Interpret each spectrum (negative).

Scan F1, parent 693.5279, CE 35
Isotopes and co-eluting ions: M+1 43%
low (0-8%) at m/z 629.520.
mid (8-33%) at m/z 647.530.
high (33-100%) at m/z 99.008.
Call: Likely formula C41H74O8 ([M-H]-, ion C41H73O8-). Likely class: Glycerolipids. This scan alone may not settle the call. Confidence 0.86. tR 7.3 min.

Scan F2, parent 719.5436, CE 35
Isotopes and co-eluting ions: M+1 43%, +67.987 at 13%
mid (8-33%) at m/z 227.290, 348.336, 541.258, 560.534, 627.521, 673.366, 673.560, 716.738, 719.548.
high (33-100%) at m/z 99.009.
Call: Fragment formulas: 627.521 C37H71O7-, 99.009 C4H3O3-. Ion formula probably C43H75O8-. tR 7.3 min.

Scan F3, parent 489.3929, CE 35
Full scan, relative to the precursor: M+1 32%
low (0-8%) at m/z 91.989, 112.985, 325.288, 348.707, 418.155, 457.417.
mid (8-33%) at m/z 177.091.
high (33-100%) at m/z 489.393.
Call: Composition C31H53O4-; not identified further. This scan alone may not settle the call. Confidence 0.95. tR 7.3 min.

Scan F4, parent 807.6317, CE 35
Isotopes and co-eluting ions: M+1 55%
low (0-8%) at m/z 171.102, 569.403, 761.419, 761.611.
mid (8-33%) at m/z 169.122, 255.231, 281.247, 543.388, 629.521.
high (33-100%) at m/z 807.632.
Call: Assigned ions: 543.388 C30H55O8-, 281.247 C18H33O2-, 255.231 C16H31O2-, 169.122 C10H17O2-. Ion formula probably C48H87O9-. Confidence 0.55. tR 7.3 min.

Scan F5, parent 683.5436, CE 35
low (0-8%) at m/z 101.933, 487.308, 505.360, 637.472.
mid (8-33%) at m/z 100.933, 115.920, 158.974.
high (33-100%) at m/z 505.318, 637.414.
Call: Ion formula probably C40H75O8-. Some main peaks are unassigned, so the spectrum may be mixed. The spectrum may be mixed. tR 7.3 min.

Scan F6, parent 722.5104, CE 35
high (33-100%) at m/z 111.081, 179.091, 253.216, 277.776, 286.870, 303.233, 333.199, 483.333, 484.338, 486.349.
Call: Likely formula C41H74NO7P ([M-H]-, ion C41H73NO7P-). Likely class: Glycerophospholipids. This scan alone may not settle the call. Confidence 0.87. The spectrum may be mixed. tR 7.3 min.

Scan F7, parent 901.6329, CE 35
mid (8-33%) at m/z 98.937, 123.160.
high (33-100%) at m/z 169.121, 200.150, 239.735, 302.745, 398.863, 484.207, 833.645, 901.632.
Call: Ion formula probably C51H90NaO11-. This ion alone may not settle the call. tR 7.3 min.

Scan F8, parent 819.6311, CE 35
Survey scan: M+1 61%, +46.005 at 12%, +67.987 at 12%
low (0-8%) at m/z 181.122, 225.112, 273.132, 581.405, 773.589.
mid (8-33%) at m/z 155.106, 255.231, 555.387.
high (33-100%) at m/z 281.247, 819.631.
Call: Mass differences fit C2H6O to 773.589. Fragments: 581.405 C33H57O8-, 555.387 C31H55O8-, 281.247 C18H33O2-, 255.231 C16H31O2-, 181.122 C11H17O2-, 155.106 C9H15O2-. Ion formula probably C49H87O9-. tR 7.3 min.

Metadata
Source: Homo sapiens
Acquired on: Obitrap ID-X Tribrid
Study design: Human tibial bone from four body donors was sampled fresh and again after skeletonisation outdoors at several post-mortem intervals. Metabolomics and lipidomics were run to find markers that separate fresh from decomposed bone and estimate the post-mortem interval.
Decomposition stage: Fresh
Method: HILIC, negative ESI, metabolomics
Clinical group: deceased body donor
Material: tibial bone
Time: 2-10 days (fresh, pre-placement)
Study: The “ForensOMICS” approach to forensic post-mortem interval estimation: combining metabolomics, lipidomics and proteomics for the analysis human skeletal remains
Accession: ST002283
